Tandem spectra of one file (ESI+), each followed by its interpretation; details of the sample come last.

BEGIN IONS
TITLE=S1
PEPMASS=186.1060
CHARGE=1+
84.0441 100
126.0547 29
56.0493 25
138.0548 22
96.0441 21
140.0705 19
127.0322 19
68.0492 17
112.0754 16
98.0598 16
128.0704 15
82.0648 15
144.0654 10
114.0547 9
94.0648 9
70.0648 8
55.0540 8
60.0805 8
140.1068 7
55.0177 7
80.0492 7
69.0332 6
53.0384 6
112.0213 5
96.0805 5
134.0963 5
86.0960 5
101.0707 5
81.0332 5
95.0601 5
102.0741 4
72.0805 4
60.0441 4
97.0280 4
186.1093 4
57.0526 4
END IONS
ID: Ion formula C8H16N3S+; adduct and structure open. This scan alone may not settle the call. Much of the strong signal is not assigned to this ion. RT = 52 s

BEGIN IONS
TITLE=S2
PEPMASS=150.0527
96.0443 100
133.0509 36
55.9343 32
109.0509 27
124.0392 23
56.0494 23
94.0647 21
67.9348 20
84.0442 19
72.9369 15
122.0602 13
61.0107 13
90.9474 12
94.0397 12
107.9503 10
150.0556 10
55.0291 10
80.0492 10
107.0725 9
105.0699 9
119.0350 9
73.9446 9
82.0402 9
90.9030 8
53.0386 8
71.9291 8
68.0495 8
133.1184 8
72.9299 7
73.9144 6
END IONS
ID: By mass alone: 133.0509 C6H5N4+, 109.0509 C4H5N4+, 96.0443 C5H6NO+, 94.0647 C6H8N+, 56.0494 C3H6N+. RT = 59 s

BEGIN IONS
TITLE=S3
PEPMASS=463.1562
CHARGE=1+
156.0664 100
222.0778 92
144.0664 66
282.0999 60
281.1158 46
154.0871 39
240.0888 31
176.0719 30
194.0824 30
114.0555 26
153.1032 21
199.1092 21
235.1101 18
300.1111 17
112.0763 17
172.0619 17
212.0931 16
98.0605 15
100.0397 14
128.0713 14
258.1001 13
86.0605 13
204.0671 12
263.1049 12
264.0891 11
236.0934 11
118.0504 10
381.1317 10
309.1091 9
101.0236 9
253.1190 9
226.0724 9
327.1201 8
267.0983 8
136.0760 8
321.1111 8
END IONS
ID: By mass alone: 172.0619 C8H6N5+, 136.0760 C8H10NO+, 101.0236 C4H5O3+, 100.0397 C4H6NO2+, 86.0605 C4H8NO+. RT = 55 s

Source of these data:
Organism: Amycolatopsis japonicum
Mass spectrometer: Orbitrap ID-X
Preparation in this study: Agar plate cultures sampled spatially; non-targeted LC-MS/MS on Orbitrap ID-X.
Genotype: EDDS gene deletion mutant
Setting: agar plate
Data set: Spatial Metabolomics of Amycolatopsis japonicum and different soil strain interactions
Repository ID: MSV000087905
